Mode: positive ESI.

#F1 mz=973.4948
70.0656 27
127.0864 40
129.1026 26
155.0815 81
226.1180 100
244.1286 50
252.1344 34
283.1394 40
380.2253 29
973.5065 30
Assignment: Fragments with one fitting formula: 70.0656 C4H8N+. Commonly read as 70.0656 (proline immonium), though other structures fit. Formula: undetermined. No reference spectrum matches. RT 3.0 min.

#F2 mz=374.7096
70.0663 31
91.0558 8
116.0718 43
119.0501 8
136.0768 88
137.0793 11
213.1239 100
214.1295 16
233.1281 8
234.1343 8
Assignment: Fragments with one fitting formula: 116.0718 C5H10NO2+, 70.0663 C4H8N+. Commonly read as 70.0663 (proline immonium), though other structures fit. Formula: undetermined. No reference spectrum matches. RT 2.1 min.

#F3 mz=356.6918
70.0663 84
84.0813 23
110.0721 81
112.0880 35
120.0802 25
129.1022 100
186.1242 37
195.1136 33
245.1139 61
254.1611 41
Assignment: Fragments with one fitting formula: 84.0813 C5H10N+, 70.0663 C4H8N+. Commonly read as 84.0813 (lysine or pipecolate immonium), 70.0663 (proline immonium), though other structures fit. Formula: undetermined. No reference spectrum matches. RT 2.5 min.

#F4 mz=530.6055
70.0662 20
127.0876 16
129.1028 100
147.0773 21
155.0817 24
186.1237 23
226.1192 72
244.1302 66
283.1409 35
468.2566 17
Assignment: Fragments with one fitting formula: 70.0662 C4H8N+. Commonly read as 70.0662 (proline immonium), though other structures fit. Formula: undetermined. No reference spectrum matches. RT 2.3 min.

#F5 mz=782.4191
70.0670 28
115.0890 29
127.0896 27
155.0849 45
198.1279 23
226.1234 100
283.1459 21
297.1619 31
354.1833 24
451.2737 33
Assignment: Fragments with one fitting formula: 70.0670 C4H8N+. Commonly read as 70.0670 (proline immonium), though other structures fit. Formula: undetermined. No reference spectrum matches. RT 3.0 min.

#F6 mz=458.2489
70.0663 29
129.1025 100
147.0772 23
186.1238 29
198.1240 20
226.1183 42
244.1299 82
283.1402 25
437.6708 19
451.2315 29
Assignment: Fragments with one fitting formula: 70.0663 C4H8N+. Commonly read as 70.0663 (proline immonium), though other structures fit. Formula: undetermined. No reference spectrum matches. RT 2.3 min.

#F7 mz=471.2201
84.0452 31 "C4H6NO+"
86.0971 78 "C5H12N+"
133.0616 100 "C4H9N2O3+"
181.0611 39 "C8H9N2O3+"
183.1123 36 "C9H15N2O2+"
226.0828 73 "C9H12N3O4+"
246.1445 26 "C10H20N3O4+"
294.1458 82 "C14H20N3O4+ (loss of C5H11N3O4)"
311.1722 32
391.1611 54
Assignment: Likely formula C19H30N6O8 ([M+H]+, ion C19H31N6O8+). Class: Polypeptides. Estimated probability 0.90. RT 2.3 min.
Structure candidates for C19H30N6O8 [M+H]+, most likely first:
- 0.20 CC(C)CC(NC(=O)C(CC(N)=O)NC(=O)C1CCC(=O)N1)C(=O)NC(CC(N)=O)C(=O)O (in silico)
- 0.80 not listed

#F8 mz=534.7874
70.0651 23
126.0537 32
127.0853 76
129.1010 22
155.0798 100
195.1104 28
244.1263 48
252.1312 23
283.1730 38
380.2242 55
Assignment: Fragments with one fitting formula: 70.0651 C4H8N+. Commonly read as 70.0651 (proline immonium), though other structures fit. Formula: undetermined. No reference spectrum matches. RT 2.6 min.

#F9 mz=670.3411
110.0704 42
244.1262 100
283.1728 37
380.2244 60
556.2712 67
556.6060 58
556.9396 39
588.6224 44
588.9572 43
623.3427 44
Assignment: Formula: undetermined. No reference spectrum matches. RT 2.6 min.

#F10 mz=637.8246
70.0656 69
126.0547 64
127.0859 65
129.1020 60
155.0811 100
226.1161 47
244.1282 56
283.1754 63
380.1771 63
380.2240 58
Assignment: Fragments with one fitting formula: 70.0656 C4H8N+. Commonly read as 70.0656 (proline immonium), though other structures fit. Formula: undetermined. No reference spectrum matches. RT 2.7 min.

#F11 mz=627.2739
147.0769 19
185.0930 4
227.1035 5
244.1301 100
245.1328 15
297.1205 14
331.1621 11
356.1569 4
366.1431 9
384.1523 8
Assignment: Formula candidates: C29H43N2O13+ (97% of fragment height). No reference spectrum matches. RT 0.9 min.

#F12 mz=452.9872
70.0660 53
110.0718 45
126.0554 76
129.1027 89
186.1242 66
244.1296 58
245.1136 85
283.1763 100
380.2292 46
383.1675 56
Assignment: Fragments with one fitting formula: 70.0660 C4H8N+. Commonly read as 70.0660 (proline immonium), though other structures fit. Formula: undetermined. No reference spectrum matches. RT 2.5 min.

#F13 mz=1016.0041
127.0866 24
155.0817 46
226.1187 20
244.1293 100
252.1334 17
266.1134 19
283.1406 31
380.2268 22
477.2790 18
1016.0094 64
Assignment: Formula: undetermined. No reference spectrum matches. RT 2.9 min.

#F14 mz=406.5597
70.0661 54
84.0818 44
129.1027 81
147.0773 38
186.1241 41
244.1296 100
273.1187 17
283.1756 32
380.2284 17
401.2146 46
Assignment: Fragments with one fitting formula: 84.0818 C5H10N+, 70.0661 C4H8N+. Commonly read as 84.0818 (lysine or pipecolate immonium), 70.0661 (proline immonium), though other structures fit. Formula: undetermined. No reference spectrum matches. RT 2.3 min.

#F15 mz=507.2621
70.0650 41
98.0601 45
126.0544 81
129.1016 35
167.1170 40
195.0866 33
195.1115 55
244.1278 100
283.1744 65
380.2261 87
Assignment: Fragments with one fitting formula: 70.0650 C4H8N+. Commonly read as 70.0650 (proline immonium), though other structures fit. Formula: undetermined. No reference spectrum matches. RT 2.6 min.

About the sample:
Organism: Homo sapiens
Mass spectrometer: maXis
Sample metadata: extract: methanol; material: saliva; treatment: after tooth brushing; time: time point 2
Data set: SEED - Saliva Metabolomics
Keywords: SEED, Saliva
